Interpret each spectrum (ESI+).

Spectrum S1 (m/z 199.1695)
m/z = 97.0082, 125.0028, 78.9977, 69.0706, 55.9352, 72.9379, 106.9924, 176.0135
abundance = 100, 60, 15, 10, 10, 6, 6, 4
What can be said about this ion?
Ion formula probably C12H23O2+. Another ion of the same compound would help confirm this. Much of the strong signal is not assigned to this ion. Retention time: 11.1 min.

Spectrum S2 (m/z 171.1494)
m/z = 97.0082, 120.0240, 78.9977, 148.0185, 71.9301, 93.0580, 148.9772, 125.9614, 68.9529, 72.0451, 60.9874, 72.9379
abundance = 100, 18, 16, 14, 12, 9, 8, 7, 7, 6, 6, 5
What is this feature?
Ion formula probably C9H19N2O+. The call may need more than this one scan. Much of the strong signal is not assigned to this ion. Retention time: 11.1 min.

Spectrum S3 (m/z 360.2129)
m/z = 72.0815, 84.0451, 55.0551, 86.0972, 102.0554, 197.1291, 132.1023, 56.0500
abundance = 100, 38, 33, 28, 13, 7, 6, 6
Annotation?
[M+H]+ of C16H29N3O6; a weak lead is Glu-Val-Leu, CC(C)CC(NC(=O)C(NC(=O)C(N)CCC(=O)O)C(C)C)C(=O)O or something close to it. Class: Polypeptides. Confidence 0.52. Retention time: 11.1 min.
Peaks:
- 55.0551 = C4H7+
- 56.0500 = C3H6N+
- 72.0815 = C4H10N+
- 84.0451 = C4H6NO+
- 86.0972 = C5H12N+
- 102.0554 = C4H8NO2+
- 132.1023 = C6H14NO2+
- 197.1291 = C10H17N2O2+
Ranked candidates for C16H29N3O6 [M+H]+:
- 30% Glu-Val-Ile, CCC(C)C(NC(=O)C(NC(=O)C(N)CCC(=O)O)C(C)C)C(=O)O
- 10% Glu-Val-Leu, CC(C)CC(NC(=O)C(NC(=O)C(N)CCC(=O)O)C(C)C)C(=O)O
- 60% other

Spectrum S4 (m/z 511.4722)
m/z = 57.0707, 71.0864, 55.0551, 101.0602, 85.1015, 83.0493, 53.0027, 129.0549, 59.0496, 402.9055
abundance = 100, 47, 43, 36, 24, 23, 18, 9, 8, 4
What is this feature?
Ion formula probably C32H63O4+. Class: Fatty Acyls. Confidence 0.75. Retention time: 11.2 min.
Peaks:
- 53.0027 = C3HO+
- 55.0551 = C4H7+
- 57.0707 = C4H9+
- 59.0496 = C3H7O+
- 71.0864 = C5H11+
- 83.0493 = C5H7O+
- 85.1015 = C6H13+
- 101.0602 = C5H9O2+
- 129.0549 = C6H9O3+

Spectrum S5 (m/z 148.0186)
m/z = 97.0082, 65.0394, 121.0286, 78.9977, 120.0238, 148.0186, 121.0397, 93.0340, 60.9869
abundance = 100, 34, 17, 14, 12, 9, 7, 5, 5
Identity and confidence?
Precursor loses CO to 120.0238. Retention time: 11.2 min.

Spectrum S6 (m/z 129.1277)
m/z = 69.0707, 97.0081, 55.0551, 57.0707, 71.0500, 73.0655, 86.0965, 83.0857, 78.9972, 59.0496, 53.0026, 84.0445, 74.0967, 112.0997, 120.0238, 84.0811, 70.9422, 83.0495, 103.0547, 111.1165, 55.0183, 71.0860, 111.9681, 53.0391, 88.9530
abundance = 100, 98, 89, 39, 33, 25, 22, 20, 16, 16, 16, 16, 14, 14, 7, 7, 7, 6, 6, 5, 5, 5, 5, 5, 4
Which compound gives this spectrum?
Precursor loses C2H6O to 83.0857, C4H8 to 73.0655. Small ions: 86.0965 C5H12N+, 84.0811 C5H10N+, 83.0857 C6H11+, 74.0967 C4H12N+, 71.0860 C5H11+, 59.0496 C3H7O+. Often a marker: 86.0965 (leucine or isoleucine immonium); isomers are possible. Retention time: 11.2 min.

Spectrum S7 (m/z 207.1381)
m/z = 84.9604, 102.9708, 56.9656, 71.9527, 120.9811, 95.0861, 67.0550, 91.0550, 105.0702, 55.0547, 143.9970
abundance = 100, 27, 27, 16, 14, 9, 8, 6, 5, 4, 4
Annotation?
Ion formula probably C13H19O2+. The call may need more than this one scan. Much of the strong signal is not assigned to this ion. Retention time: 11.2 min.

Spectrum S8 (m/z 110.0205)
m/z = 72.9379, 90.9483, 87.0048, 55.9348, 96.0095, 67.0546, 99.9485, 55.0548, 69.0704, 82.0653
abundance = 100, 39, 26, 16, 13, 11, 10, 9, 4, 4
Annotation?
Reads as inorganic or metal-containing ion. Confidence 0.80. Retention time: 11.3 min.

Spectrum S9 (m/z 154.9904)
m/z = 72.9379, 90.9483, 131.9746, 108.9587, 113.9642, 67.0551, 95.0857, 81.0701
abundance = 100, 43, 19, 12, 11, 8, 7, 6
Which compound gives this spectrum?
Reads as iron adduct ion (FeC4H7N2O+). Confidence 0.95. Retention time: 11.3 min.

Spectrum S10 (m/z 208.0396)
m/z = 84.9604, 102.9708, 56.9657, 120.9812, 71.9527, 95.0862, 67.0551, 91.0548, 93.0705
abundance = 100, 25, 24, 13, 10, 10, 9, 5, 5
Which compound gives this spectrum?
Reads as inorganic or metal-containing ion. Confidence 0.80. Retention time: 11.3 min.

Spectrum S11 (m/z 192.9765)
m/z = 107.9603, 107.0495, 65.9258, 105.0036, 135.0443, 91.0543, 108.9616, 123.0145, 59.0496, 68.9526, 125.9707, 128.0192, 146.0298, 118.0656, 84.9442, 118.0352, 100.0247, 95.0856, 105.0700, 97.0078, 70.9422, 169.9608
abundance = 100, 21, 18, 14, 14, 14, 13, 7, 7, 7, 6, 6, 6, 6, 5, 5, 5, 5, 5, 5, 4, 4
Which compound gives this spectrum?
No annotation. Retention time: 11.3 min.

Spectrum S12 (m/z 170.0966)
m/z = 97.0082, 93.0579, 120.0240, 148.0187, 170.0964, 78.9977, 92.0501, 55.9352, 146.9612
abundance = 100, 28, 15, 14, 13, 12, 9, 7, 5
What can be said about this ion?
The ion is C12H12N+. Retention time: 11.3 min.

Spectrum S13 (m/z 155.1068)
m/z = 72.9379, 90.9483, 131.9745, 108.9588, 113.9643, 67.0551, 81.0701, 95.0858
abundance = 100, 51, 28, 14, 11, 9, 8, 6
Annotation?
Likely formula C9H14O2 ([M+H]+, ion C9H15O2+). Much of the strong signal is not assigned to this ion. Retention time: 11.3 min.

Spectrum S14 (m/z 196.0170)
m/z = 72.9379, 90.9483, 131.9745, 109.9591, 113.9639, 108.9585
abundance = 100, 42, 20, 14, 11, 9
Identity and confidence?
Reads as inorganic or metal-containing ion. Confidence 0.80. Retention time: 11.4 min.

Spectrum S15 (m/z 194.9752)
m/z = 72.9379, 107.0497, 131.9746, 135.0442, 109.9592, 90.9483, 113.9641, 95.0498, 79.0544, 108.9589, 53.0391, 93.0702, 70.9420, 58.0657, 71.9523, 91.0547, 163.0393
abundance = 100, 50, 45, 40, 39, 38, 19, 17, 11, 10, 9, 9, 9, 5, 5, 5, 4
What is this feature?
No confident match or formula. Retention time: 11.4 min.

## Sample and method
Mass spectrometer: Thermo-Fisher Q-Orbitrap MS/MS
Preparation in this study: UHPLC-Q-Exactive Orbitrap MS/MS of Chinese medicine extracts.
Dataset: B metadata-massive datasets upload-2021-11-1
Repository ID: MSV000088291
